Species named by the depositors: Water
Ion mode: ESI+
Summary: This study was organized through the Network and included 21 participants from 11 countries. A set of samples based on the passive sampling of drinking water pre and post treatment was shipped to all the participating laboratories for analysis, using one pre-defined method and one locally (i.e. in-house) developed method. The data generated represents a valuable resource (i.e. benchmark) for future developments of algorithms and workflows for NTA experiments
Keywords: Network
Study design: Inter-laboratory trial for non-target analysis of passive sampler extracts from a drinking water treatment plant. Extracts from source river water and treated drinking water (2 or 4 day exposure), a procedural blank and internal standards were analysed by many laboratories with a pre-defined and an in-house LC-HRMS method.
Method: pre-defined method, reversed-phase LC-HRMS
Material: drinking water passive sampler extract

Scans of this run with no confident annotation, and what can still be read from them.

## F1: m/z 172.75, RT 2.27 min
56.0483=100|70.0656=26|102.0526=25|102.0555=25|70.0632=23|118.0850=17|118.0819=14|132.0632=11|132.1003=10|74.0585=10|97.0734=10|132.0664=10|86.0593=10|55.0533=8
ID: No confident match or formula.

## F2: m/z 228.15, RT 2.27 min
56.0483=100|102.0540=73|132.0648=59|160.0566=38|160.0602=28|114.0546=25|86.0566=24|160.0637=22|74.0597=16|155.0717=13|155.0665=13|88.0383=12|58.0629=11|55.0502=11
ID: Unknown.

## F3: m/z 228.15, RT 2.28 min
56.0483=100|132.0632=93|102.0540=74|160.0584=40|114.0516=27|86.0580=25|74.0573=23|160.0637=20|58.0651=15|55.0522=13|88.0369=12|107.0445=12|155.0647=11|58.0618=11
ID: Small ions: 58.0651 C3H8N+.
